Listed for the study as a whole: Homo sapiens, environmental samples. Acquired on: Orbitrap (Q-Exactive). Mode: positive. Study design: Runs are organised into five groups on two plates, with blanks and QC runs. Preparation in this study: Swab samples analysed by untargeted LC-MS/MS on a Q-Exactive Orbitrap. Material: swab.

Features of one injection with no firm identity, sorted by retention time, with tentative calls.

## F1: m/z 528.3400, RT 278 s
• 81.0705 / 10% "C6H9+"
• 83.0497 / 9% "C5H7O+"
• 85.0290 / 100% "C4H5O2+"
• 85.0662 / 10%
• 87.0446 / 9% "C4H7O2+"
• 93.0713 / 14%
• 95.0497 / 10% "C6H7O+"
• 95.0860 / 12% "C7H11+"
• 97.0289 / 24% "C5H5O2+"
• 99.0445 / 22% "C5H7O2+"
• 107.0858 / 18% "C8H11+"
• 109.0287 / 9% "C6H5O2+"
• 109.0652 / 12% "C7H9O+"
• 109.1015 / 11% "C8H13+"
• 119.0858 / 9% "C9H11+"
• 121.1013 / 9%
• 123.0821 / 13%
• 125.0962 / 23%
• 127.0391 / 41% "C6H7O3+"
• 127.1117 / 9% "C8H15O+"
• 133.1013 / 9% "C10H13+"
• 143.1066 / 10% "C8H15O2+"
• 145.0495 / 75% "C6H9O4+"
• 149.0963 / 9% "C10H13O+"
• 151.1116 / 9% "C10H15O+"
• 163.0601 / 18% "C6H11O5+"
• 201.0909 / 9% "C13H13O2+"
• 229.1593 / 8% "C16H21O+"
Call: [M+NH4]+ of C24H46O11; a weak lead is CCCCCCCCCCCCOC1OC(CO)C(OC2OC(CO)C(O)C(O)C2O)C(O)C1O or something close to it.
Possible structures for C24H46O11 [M+NH4]+ (probability): CCCCCCCCCCCCOC1OC(COC2OC(CO)C(O)C(O)C2O)C(O)C(O)C1O 6%; CCCCCCCCCCCCOC1OC(CO)C(OC2OC(CO)C(O)C(O)C2O)C(O)C1O 4%; none of these 90%

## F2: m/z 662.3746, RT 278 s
• 79.0556 / 14%
• 81.0712 / 17%
• 83.0505 / 14%
• 83.0861 / 16% "C6H11+"
• 93.0703 / 17% "C7H9+"
• 95.0496 / 12% "C6H7O+"
• 95.0871 / 15%
• 97.1016 / 37% "C7H13+"
• 107.0859 / 29% "C8H11+"
• 109.1015 / 17% "C8H13+"
• 111.0807 / 12% "C7H11O+"
• 121.1014 / 18%
• 123.0806 / 14%
• 125.0962 / 63%
• 133.1013 / 16% "C10H13+"
• 149.0961 / 22% "C10H13O+"
• 163.1139 / 18%
• 171.1018 / 14% "C9H15O3+"
• 189.1120 / 52% "C9H17O4+"
• 213.1120 / 26% "C11H17O4+"
• 227.1271 / 100% "C12H19O4+"
• 245.1423 / 17% "C15H19NO2+•"
• 265.1476 / 14%
• 415.2329 / 16% "C21H35O8+"
• 439.2316 / 20% "C23H35O8+"
• 457.2452 / 13% "C23H37O9+"
• 591.3112 / 16%
• 609.3260 / 18% "C32H49O11+ (loss of 2 H2O + NH3)"
Call: Tentative composition C32H56NO13+. A better scan would help confirm this.

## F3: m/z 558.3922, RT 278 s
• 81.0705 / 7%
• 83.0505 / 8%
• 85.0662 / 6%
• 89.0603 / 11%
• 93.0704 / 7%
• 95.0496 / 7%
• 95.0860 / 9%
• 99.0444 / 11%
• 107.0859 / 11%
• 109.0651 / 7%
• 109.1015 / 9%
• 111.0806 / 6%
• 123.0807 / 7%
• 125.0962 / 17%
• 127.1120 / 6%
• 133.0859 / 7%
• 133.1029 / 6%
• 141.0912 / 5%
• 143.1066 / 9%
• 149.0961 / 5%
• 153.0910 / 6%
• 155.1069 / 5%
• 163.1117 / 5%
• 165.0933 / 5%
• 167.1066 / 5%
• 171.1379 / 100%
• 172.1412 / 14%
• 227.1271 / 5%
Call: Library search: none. Formula candidates: C30H57NO6P+ (86% of fragment height). Fragments with one fitting formula: 163.1117 C11H15O+, 149.0961 C10H13O+, 143.1066 C8H15O2+, 133.0859 C6H13O3+, 127.1120 C8H15O+, 111.0806 C7H11O+, 109.1015 C8H13+, 109.0651 C7H9O+, 107.0859 C8H11+, 99.0444 C5H7O2+, 95.0860 C7H11+, 95.0496 C6H7O+, 93.0704 C7H9+, 89.0603 C4H9O2+, 81.0705 C6H9+.

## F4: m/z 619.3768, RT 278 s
• 79.0549 / 14% "C6H7+"
• 81.0704 / 26% "C6H9+"
• 83.0861 / 21% "C6H11+"
• 91.0547 / 14% "C7H7+"
• 93.0704 / 16% "C7H9+"
• 95.0860 / 19% "C7H11+"
• 97.1016 / 47% "C7H13+"
• 99.0445 / 13% "C5H7O2+"
• 107.0858 / 29% "C8H11+"
• 109.1015 / 29% "C8H13+"
• 123.0805 / 19%
• 125.0962 / 88%
• 133.1012 / 39% "C10H13+"
• 135.0806 / 14%
• 143.1068 / 14% "C8H15O2+"
• 151.1118 / 27% "C10H15O+"
• 153.0913 / 25% "C9H13O2+"
• 171.1016 / 22% "C9H15O3+"
• 189.1120 / 82% "C9H17O4+"
• 227.1274 / 100% "C12H19O4+"
• 245.1380 / 34% "C12H21O5+"
• 369.2290 / 16% "C20H33O6+"
• 387.2370 / 13% "C20H35O7+"
• 397.2226 / 21% "C21H33O7+"
• 399.2372 / 16% "C21H35O7+"
• 413.2600 / 13%
• 415.2324 / 31% "C21H35O8+"
• 619.3845 / 79% "C30H55N2O11+ (precursor)"
Call: Tentative composition C30H55N2O11+. This ion alone may not settle the call.

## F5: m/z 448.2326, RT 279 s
• 81.0340 / 5% "C5H5O+"
• 81.0705 / 3%
• 83.0498 / 3%
• 95.0858 / 2%
• 99.0444 / 2%
• 105.0703 / 3%
• 107.0858 / 5% "C8H11+"
• 109.1014 / 2%
• 111.0443 / 3%
• 123.0806 / 2%
• 125.0961 / 3%
• 129.0547 / 3%
• 133.0648 / 100% "C9H9O+"
• 134.0681 / 12%
• 151.0753 / 5% "C9H11O2+"
• 227.1273 / 3%
• 245.1418 / 2%
• 279.1225 / 8% "C15H19O5+"
• 297.1329 / 28% "C15H21O6+"
• 298.1359 / 6%
• 413.2534 / 3%
Call: C24H34NO7+; most likely C24H30O7 as [M+NH4]+. No structure assigned. Class: Benzene and substituted derivatives.

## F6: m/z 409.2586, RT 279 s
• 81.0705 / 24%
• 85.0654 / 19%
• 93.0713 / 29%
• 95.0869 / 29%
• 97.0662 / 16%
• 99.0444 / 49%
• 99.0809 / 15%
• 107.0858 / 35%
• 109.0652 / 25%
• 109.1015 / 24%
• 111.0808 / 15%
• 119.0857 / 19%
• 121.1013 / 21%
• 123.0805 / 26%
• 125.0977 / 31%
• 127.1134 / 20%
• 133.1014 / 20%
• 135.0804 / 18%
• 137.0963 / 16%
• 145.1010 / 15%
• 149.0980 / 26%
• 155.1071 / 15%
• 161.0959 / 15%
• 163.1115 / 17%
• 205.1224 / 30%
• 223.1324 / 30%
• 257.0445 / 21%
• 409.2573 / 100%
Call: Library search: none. Formula: undetermined. Fragments with one fitting formula: 155.1071 C9H15O2+, 145.1010 C11H13+, 137.0963 C9H13O+, 133.1014 C10H13+, 119.0857 C9H11+, 111.0808 C7H11O+, 109.1015 C8H13+, 109.0652 C7H9O+, 107.0858 C8H11+, 99.0809 C6H11O+, 99.0444 C5H7O2+, 85.0654 C5H9O+, 81.0705 C6H9+.

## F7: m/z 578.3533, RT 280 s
• 83.0860 / 49% "C6H11+"
• 97.1015 / 50% "C7H13+"
• 107.0858 / 18% "C8H11+"
• 111.0807 / 29% "C7H11O+"
• 125.0962 / 89%
• 129.0910 / 18% "C7H13O2+"
• 143.1064 / 13% "C8H15O2+"
• 153.0909 / 13% "C9H13O2+"
• 157.0858 / 22% "C8H13O3+"
• 171.1015 / 20% "C9H15O3+"
• 175.0964 / 53% "C8H15O4+"
• 189.1119 / 91% "C9H17O4+"
• 213.1119 / 50% "C11H17O4+"
• 227.1275 / 100% "C12H19O4+"
• 228.1309 / 15%
• 231.1222 / 15% "C11H19O5+"
• 245.1378 / 41% "C12H21O5+"
• 355.2108 / 48% "C19H31O6+"
• 369.2267 / 28% "C20H33O6+"
• 373.2216 / 58% "C19H33O7+"
• 374.2254 / 16%
• 387.2373 / 39% "C20H35O7+"
• 401.2163 / 38% "C20H33O8+"
• 415.2318 / 22% "C21H35O8+"
• 525.3049 / 42% "C28H45O9+ (loss of 2 H2O + NH3)"
• 526.3083 / 16%
• 543.3154 / 41% "C28H47O10+ (loss of H2O + NH3)"
• 544.3190 / 16%
Call: Tentative composition C28H52NO11+.

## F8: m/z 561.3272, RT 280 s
• 81.0704 / 12% "C6H9+"
• 83.0861 / 61% "C6H11+"
• 97.1016 / 65% "C7H13+"
• 107.0858 / 25% "C8H11+"
• 111.0807 / 37% "C7H11O+"
• 125.0961 / 99%
• 129.0910 / 18% "C7H13O2+"
• 139.0753 / 13% "C8H11O2+"
• 143.1066 / 15% "C8H15O2+"
• 153.0909 / 14% "C9H13O2+"
• 157.0859 / 21% "C8H13O3+"
• 171.1014 / 19% "C9H15O3+"
• 175.0964 / 58% "C8H15O4+"
• 189.1119 / 98% "C9H17O4+"
• 213.1119 / 51% "C11H17O4+"
• 227.1275 / 100% "C12H19O4+"
• 228.1309 / 15%
• 245.1376 / 29%
• 355.2110 / 39% "C19H31O6+"
• 369.2267 / 24% "C20H33O6+"
• 373.2217 / 38% "C19H33O7+"
• 383.2063 / 12% "C20H31O7+"
• 387.2378 / 24% "C20H35O7+"
• 401.2166 / 29% "C20H33O8+"
• 415.2323 / 14% "C21H35O8+"
• 525.3046 / 28% "C28H45O9+ (loss of 2 H2O)"
• 526.3084 / 12%
• 543.3168 / 20% "C28H47O10+ (loss of H2O)"
Call: Tentative composition C28H49O11+.

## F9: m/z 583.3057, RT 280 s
• 81.0705 / 4% "C6H9+"
• 83.0497 / 3% "C5H7O+"
• 83.0862 / 4% "C6H11+"
• 93.0714 / 4%
• 95.0870 / 4%
• 97.1016 / 6% "C7H13+"
• 99.0445 / 6% "C5H7O2+"
• 107.0859 / 5% "C8H11+"
• 109.0651 / 3% "C7H9O+"
• 109.1014 / 3% "C8H13+"
• 111.0820 / 3%
• 119.0856 / 3% "C9H11+"
• 121.1029 / 3%
• 123.0806 / 4%
• 125.0977 / 12%
• 133.1013 / 3% "C10H13+"
• 143.1066 / 3% "C8H15O2+"
• 153.0932 / 3%
• 183.1002 / 5% "C8H16NaO3+"
• 189.1146 / 5%
• 197.0786 / 4% "C8H14NaO4+"
• 211.0939 / 7% "C9H16NaO4+"
• 213.1116 / 3% "C11H17O4+"
• 227.1271 / 8%
• 395.2034 / 14% "C19H32NaO7+"
• 409.2198 / 7% "C20H34NaO7+"
• 423.1966 / 5%
• 583.3074 / 100% "C28H48NaO11+ (precursor)"
Call: Tentative composition C28H48NaO11+.

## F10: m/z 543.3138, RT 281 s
• 81.0705 / 19% "C6H9+"
• 83.0497 / 17% "C5H7O+"
• 83.0861 / 21% "C6H11+"
• 93.0713 / 20%
• 95.0496 / 18% "C6H7O+"
• 95.0860 / 23% "C7H11+"
• 97.1016 / 24% "C7H13+"
• 99.0445 / 31% "C5H7O2+"
• 101.0601 / 100% "C5H9O2+"
• 107.0858 / 33% "C8H11+"
• 109.0652 / 21% "C7H9O+"
• 109.1014 / 23% "C8H13+"
• 111.0807 / 21% "C7H11O+"
• 119.0871 / 15%
• 121.1014 / 17%
• 123.0805 / 18%
• 125.0962 / 53%
• 127.1118 / 19% "C8H15O+"
• 133.1011 / 17% "C10H13+"
• 135.0804 / 13%
• 143.1066 / 22% "C8H15O2+"
• 149.0981 / 16%
• 151.1116 / 13% "C10H15O+"
• 153.0908 / 17% "C9H13O2+"
• 155.1087 / 15%
• 163.1117 / 15% "C11H15O+"
• 189.1122 / 25% "C9H17O4+"
• 227.1273 / 23% "C12H19O4+"
Call: Tentative composition C28H47O10+.

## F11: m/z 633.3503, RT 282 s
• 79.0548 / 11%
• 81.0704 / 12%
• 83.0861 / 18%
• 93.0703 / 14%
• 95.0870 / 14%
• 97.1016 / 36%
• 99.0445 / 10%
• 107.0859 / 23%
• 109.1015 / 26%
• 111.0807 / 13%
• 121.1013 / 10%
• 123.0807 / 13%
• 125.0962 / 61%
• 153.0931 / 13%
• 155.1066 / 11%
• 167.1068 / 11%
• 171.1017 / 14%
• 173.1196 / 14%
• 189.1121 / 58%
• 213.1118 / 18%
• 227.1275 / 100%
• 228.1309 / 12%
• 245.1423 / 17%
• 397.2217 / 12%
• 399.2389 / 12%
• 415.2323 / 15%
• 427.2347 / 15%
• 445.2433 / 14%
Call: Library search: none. Formula: undetermined. Fragments with one fitting formula: 171.1017 C9H15O3+, 155.1066 C9H15O2+, 111.0807 C7H11O+, 109.1015 C8H13+, 107.0859 C8H11+, 99.0445 C5H7O2+, 97.1016 C7H13+, 93.0703 C7H9+, 83.0861 C6H11+, 81.0704 C6H9+, 79.0548 C6H7+.

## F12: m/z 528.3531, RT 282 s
• 81.0704 / 35% "C6H9+"
• 83.0497 / 25% "C5H7O+"
• 85.0290 / 43% "C4H5O2+"
• 93.0704 / 43% "C7H9+"
• 95.0497 / 24% "C6H7O+"
• 95.0870 / 40%
• 97.1027 / 41%
• 99.0445 / 67% "C5H7O2+"
• 107.0858 / 50% "C8H11+"
• 109.0651 / 39% "C7H9O+"
• 109.1016 / 34% "C8H13+"
• 119.0858 / 26% "C9H11+"
• 121.1014 / 28%
• 123.0821 / 38%
• 125.0962 / 100%
• 127.1119 / 24% "C8H15O+"
• 133.1014 / 27% "C10H13+"
• 143.1066 / 34% "C8H15O2+"
• 145.0515 / 25%
• 147.1168 / 24% "C11H15+"
• 149.0963 / 31% "C10H13O+"
• 151.1117 / 30% "C10H15O+"
• 153.0930 / 36%
• 155.1069 / 27% "C9H15O2+"
• 163.1140 / 24%
• 165.0909 / 24% "C10H13O2+"
• 167.1069 / 30% "C10H15O2+"
• 189.1146 / 44% "C12H15NO+•"
Call: Tentative composition C28H50NO8+.

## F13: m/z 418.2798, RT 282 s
• 81.0705 / 8% "C6H9+"
• 83.0861 / 6% "C6H11+"
• 85.0655 / 5% "C5H9O+"
• 93.0703 / 7% "C7H9+"
• 95.0860 / 12% "C7H11+"
• 97.0663 / 4%
• 99.0456 / 7%
• 107.0871 / 8%
• 109.1015 / 67% "C8H13+"
• 110.1049 / 6%
• 111.0808 / 7% "C7H11O+"
• 119.0859 / 10% "C9H11+"
• 121.1029 / 5%
• 125.0977 / 7%
• 133.1014 / 6% "C10H13+"
• 137.0962 / 8% "C9H13O+"
• 139.0755 / 7% "C8H11O2+"
• 149.0978 / 4%
• 155.1068 / 14% "C9H15O2+"
• 167.0703 / 5% "C9H11O3+"
• 173.1173 / 36% "C9H17O3+"
• 201.1517 / 6%
• 229.1223 / 6% "C15H17O2+"
• 229.1433 / 100% "C12H21O4+"
• 230.1467 / 17%
• 383.2428 / 45% "C21H35O6+ (loss of H2O + NH3)"
• 384.2465 / 13%
• 385.2286 / 4%
Call: Tentative composition C21H40NO7+.

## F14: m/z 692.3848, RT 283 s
• 79.0549 / 10% "C6H7+"
• 81.0704 / 12% "C6H9+"
• 83.0861 / 14% "C6H11+"
• 93.0713 / 12%
• 95.0496 / 12% "C6H7O+"
• 95.0860 / 14% "C7H11+"
• 97.1016 / 35% "C7H13+"
• 107.0859 / 22% "C8H11+"
• 109.1015 / 16% "C8H13+"
• 119.0871 / 10%
• 123.0805 / 10%
• 125.0962 / 55%
• 133.1013 / 15% "C10H13+"
• 135.0807 / 13%
• 153.0931 / 14%
• 161.0983 / 13%
• 171.1020 / 10% "C9H15O3+"
• 179.1066 / 11% "C11H15O2+"
• 184.0732 / 27% "C9H12O4+•"
• 189.1119 / 53% "C9H17O4+"
• 227.1276 / 100% "C12H19O4+"
• 228.1310 / 19%
• 245.1421 / 14% "C15H19NO2+•"
• 397.2229 / 13% "C21H33O7+"
• 415.2314 / 21%
• 469.2421 / 16% "C24H37O9+"
• 487.2530 / 25% "C24H39O10+"
• 639.3383 / 16% "C33H51O12+ (loss of 2 H2O + NH3)"
Call: C33H58NO14+; most likely C33H54O14 as [M+NH4]+. No structure assigned. A better scan would help confirm this.

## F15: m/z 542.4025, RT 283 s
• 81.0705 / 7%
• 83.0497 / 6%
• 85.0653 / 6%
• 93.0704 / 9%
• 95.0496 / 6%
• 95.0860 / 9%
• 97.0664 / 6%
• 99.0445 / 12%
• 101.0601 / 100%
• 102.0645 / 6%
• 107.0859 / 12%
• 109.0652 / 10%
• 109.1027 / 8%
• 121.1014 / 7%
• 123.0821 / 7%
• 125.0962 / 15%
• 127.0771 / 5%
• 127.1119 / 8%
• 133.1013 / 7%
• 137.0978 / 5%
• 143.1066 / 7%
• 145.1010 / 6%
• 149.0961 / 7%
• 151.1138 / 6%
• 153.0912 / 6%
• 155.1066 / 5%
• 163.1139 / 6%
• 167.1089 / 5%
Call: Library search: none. Formula candidates: C34H56NO2S+ (87% of fragment height); C30H56NO7+ (87% of fragment height). Assuming C34H56NO2S+: peaks explained: 155.1066 C9H15O2+, 153.0912 C9H13O2+, 149.0961 C10H13O+, 145.1010 C11H13+, 143.1066 C8H15O2+, 133.1013 C10H13+, 127.1119 C8H15O+, 109.0652 C7H9O+, 107.0859 C8H11+, 101.0601 C5H9O2+, 99.0445 C5H7O2+, 95.0860 C7H11+, 95.0496 C6H7O+, 93.0704 C7H9+, 85.0653 C5H9O+, 83.0497 C5H7O+, 81.0705 C6H9+.

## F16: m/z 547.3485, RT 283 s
• 79.0548 / 14% "C6H7+"
• 81.0704 / 12% "C6H9+"
• 83.0861 / 21% "C6H11+"
• 95.0860 / 6% "C7H11+"
• 97.1016 / 68% "C7H13+"
• 107.0859 / 25% "C8H11+"
• 125.0962 / 100%
• 126.0996 / 10%
• 135.0805 / 6%
• 143.1066 / 22% "C8H15O2+"
• 153.0909 / 13% "C9H13O2+"
• 171.1015 / 12% "C9H15O3+"
• 189.1120 / 79% "C9H17O4+"
• 190.1154 / 10%
• 199.1326 / 10% "C11H19O3+"
• 217.1432 / 19% "C11H21O4+"
• 227.1276 / 26% "C12H19O4+"
• 245.1381 / 23% "C12H21O5+"
• 267.1952 / 5% "C16H27O3+"
• 359.2427 / 24% "C19H35O6+"
• 360.2458 / 6%
• 369.2269 / 26% "C20H33O6+"
• 370.2303 / 7%
• 387.2376 / 57% "C20H35O7+"
• 388.2408 / 15%
• 511.3259 / 10% "C28H47O8+ (loss of 2 H2O)"
• 529.3368 / 14% "C28H49O9+ (loss of H2O)"
• 530.3409 / 5%
Call: C28H51O10+; most likely C28H50O10 as [M+H]+. No structure assigned.

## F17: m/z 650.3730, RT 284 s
• 81.0704 / 8% "C6H9+"
• 83.0861 / 9% "C6H11+"
• 97.1016 / 30% "C7H13+"
• 107.0858 / 14% "C8H11+"
• 109.1015 / 20% "C8H13+"
• 125.0962 / 52%
• 135.0804 / 8%
• 153.0912 / 9% "C9H13O2+"
• 155.1067 / 11% "C9H15O2+"
• 171.1015 / 16% "C9H15O3+"
• 173.1174 / 18% "C9H17O3+"
• 184.0732 / 8%
• 189.1120 / 64% "C9H17O4+"
• 190.1153 / 8%
• 227.1275 / 100% "C12H19O4+"
• 228.1310 / 17%
• 245.1378 / 15% "C12H21O5+"
• 335.1831 / 8%
• 397.2218 / 21% "C21H33O7+"
• 399.2371 / 21% "C21H35O7+"
• 415.2318 / 25% "C21H35O8+"
• 416.2361 / 9%
• 427.2324 / 31% "C22H35O8+"
• 445.2427 / 38% "C22H37O9+"
• 446.2464 / 10%
• 569.3317 / 19% "C30H49O10+ (loss of CH7NO3)"
• 570.3327 / 8%
• 615.3364 / 11% "C31H51O12+ (loss of H2O + NH3)"
Call: Tentative composition C31H56NO13+.

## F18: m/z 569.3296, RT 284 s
• 81.0704 / 7% "C6H9+"
• 83.0861 / 8% "C6H11+"
• 93.0704 / 9% "C7H9+"
• 95.0497 / 6% "C6H7O+"
• 95.0860 / 7% "C7H11+"
• 97.1016 / 14% "C7H13+"
• 99.0444 / 8% "C5H7O2+"
• 107.0858 / 13% "C8H11+"
• 109.0652 / 7% "C7H9O+"
• 109.1028 / 6%
• 111.0807 / 6% "C7H11O+"
• 119.0857 / 5% "C9H11+"
• 123.0806 / 7%
• 125.0962 / 22%
• 135.0806 / 5%
• 143.1067 / 6% "C8H15O2+"
• 153.0930 / 7%
• 163.1117 / 5% "C11H15O+"
• 165.0908 / 6% "C10H13O2+"
• 181.1223 / 6% "C11H17O2+"
• 183.1005 / 9%
• 189.1145 / 9%
• 211.0945 / 6% "C9H16NaO4+"
• 227.1274 / 13% "C12H19O4+"
• 381.2251 / 14% "C19H34NaO6+"
• 409.2195 / 17% "C20H34NaO7+"
• 410.2233 / 5%
• 569.3295 / 100% "C28H50NaO10+ (precursor)"
Call: C28H50NaO10+; most likely C28H50O10 as [M+Na]+. No structure assigned. This ion alone may not settle the call.

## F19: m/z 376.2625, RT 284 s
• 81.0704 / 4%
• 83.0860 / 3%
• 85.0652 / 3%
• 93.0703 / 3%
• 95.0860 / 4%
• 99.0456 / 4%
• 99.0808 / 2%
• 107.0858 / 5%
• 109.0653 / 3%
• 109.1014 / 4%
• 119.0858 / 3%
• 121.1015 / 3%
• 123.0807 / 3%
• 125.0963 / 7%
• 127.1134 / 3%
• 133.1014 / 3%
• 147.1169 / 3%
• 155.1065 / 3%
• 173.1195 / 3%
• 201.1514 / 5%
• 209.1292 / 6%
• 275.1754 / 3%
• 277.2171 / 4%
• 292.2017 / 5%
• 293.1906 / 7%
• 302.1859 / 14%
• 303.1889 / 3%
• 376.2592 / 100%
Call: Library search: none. Formula: undetermined. Fragments with one fitting formula: 155.1065 C9H15O2+, 147.1169 C11H15+, 133.1014 C10H13+, 119.0858 C9H11+, 109.1014 C8H13+, 109.0653 C7H9O+, 107.0858 C8H11+, 99.0808 C6H11O+, 95.0860 C7H11+, 93.0703 C7H9+, 85.0652 C5H9O+, 83.0860 C6H11+, 81.0704 C6H9+.
